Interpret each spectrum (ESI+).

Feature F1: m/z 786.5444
117.0922 6 C6H13O2+
175.1343 4 C9H19O3+
184.0740 12
389.2523 5
447.2948 5
505.3384 6
563.3786 4
621.4180 4
679.4652 3
786.5440 100 precursor
-> Ion formula probably C44H78NNaO7P+. Another ion of the same compound would help confirm this. (p = 0.77). Retention time: 9.6 min.

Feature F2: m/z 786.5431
117.0911 5 C6H13O2+
175.1336 3 C9H19O3+
184.0741 7
389.2516 4
447.2936 5
505.3353 4
563.3777 4
621.4178 3
679.4631 3
786.5425 100 precursor
-> Ion formula probably C44H78NNaO7P+. Another ion of the same compound would help confirm this. (p = 0.68). Retention time: 9.7 min.

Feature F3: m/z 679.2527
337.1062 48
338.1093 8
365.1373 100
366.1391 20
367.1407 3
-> Tentative formulas, best first: C40H39O10+ (93% of fragment height). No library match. Retention time: 9.7 min.

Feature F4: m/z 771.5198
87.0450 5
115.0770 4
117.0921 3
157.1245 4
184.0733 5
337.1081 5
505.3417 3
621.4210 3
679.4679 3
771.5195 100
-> By mass alone: 157.1245 C9H17O2+, 87.0450 C4H7O2+. No confident formula. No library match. Retention time: 9.8 min.

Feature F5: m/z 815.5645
117.0912 4 C6H13O2+
175.1337 4 C9H19O3+
389.2528 5
447.2933 6
505.3364 5
563.3796 5 C31H57NaO5P+
621.4203 4
679.4636 5
737.5026 3
815.5640 100 precursor
-> Ion formula probably C46H81NaO8P+. Another ion of the same compound would help confirm this. (p = 0.80). Retention time: 9.8 min.

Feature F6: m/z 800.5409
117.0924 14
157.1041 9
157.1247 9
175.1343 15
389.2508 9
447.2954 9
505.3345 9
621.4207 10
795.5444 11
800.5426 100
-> No confident formula. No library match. Retention time: 10.0 min.

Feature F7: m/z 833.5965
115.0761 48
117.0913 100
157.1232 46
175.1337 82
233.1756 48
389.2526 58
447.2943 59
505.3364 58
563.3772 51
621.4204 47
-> No confident formula. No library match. Retention time: 10.0 min.

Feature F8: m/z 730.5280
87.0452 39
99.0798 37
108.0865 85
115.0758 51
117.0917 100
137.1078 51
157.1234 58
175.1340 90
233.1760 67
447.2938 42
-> By mass alone: 87.0452 C4H7O2+. No confident formula. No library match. Retention time: 10.2 min.

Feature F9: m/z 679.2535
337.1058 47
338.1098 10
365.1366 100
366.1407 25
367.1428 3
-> Tentative formulas, best first: C40H39O10+ (100% of fragment height). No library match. Retention time: 10.2 min.

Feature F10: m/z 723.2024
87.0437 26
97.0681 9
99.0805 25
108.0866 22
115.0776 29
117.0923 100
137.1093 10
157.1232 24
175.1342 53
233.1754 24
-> By mass alone: 137.1093 C8H13N2+, 87.0437 C4H7O2+. No confident formula. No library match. Retention time: 10.4 min.

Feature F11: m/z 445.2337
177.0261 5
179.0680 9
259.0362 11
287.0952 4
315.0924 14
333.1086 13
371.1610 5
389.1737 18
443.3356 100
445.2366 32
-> Ion formula probably C20H39NaO7P+. Some main peaks are unassigned, so the spectrum may be mixed. Retention time: 10.7 min.

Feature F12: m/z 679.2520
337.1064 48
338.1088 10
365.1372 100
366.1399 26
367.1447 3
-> Tentative formulas, best first: C40H39O10+ (96% of fragment height). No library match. Retention time: 10.8 min.

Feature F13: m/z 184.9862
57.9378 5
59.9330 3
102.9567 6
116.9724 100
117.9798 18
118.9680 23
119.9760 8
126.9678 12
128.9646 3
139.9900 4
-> Reads as inorganic or metal-containing ion. (p = 0.80). Retention time: 10.8 min.

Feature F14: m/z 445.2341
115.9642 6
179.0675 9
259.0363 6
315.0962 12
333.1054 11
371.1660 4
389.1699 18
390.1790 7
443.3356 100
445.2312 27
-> Ion formula probably C20H39NaO7P+. Some main peaks are unassigned, so the spectrum may be mixed. Retention time: 10.8 min.

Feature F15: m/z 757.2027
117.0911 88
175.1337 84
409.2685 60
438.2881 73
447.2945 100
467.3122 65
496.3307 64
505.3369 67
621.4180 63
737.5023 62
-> No confident formula. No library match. Retention time: 10.8 min.

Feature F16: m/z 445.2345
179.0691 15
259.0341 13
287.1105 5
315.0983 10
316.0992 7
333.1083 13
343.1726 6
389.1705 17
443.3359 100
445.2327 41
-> Ion formula probably C20H39NaO7P+. Retention time: 10.9 min.

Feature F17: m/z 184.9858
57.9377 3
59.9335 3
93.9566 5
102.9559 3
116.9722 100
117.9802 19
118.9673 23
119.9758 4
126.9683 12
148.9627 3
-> Reads as inorganic or metal-containing ion. (p = 0.80). Retention time: 10.9 min.

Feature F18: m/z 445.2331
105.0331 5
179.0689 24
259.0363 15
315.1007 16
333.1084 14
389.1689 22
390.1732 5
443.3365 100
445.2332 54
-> Ion formula probably C20H39NaO7P+. Retention time: 11.1 min.

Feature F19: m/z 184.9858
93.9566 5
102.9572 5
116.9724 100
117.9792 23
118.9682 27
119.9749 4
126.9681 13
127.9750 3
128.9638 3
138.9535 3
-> Reads as inorganic or metal-containing ion. (p = 0.80). Retention time: 11.1 min.

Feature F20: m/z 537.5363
281.2956 19 C18H37N2+
282.2801 100 C18H36NO+
283.2826 21
299.3060 22 C18H39N2O+
318.7910 7
336.8031 10
354.8124 5
381.8006 12
426.8008 11
489.8026 5
-> [M+H]+ of C34H68N2O2; a weak lead is N-[2-(hexadecanoylamino)ethyl]hexadecanamide, CCCCCCCCCCCCCCCC(=O)NCCNC(=O)CCCCCCCCCCCCCCC or something close to it. Class: Fatty Acyls. (p = 0.66). Retention time: 11.3 min.
Candidates for C34H68N2O2 [M+H]+, with the chance of each: N-[2-(hexadecanoylamino)ethyl]hexadecanamide, CCCCCCCCCCCCCCCC(=O)NCCNC(=O)CCCCCCCCCCCCCCC, p=0.66 | not listed, p=0.34

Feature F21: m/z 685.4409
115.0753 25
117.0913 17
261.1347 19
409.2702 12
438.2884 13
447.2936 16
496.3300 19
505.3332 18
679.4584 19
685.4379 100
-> Ion formula probably C42H63NaO4P+. Another ion of the same compound would help confirm this. Retention time: 11.4 min.

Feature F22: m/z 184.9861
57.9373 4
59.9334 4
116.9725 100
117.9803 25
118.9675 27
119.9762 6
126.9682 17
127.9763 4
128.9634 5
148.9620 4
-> Reads as inorganic or metal-containing ion. (p = 0.80). Retention time: 11.7 min.

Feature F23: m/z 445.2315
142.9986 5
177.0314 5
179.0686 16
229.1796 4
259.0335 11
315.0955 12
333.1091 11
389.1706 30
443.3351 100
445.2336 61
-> Ion formula probably C20H39NaO7P+. Retention time: 12.0 min.

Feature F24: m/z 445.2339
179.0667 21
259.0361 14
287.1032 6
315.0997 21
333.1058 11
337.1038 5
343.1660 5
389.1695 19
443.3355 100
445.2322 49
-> Ion formula probably C20H39NaO7P+. Retention time: 12.0 min.

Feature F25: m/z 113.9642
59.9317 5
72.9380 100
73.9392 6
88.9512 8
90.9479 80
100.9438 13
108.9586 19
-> Reads as inorganic or metal-containing ion. (p = 0.80). Retention time: 12.4 min.

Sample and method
Sample origin: Homo sapiens
Mass spectrometer: maXis
Preparation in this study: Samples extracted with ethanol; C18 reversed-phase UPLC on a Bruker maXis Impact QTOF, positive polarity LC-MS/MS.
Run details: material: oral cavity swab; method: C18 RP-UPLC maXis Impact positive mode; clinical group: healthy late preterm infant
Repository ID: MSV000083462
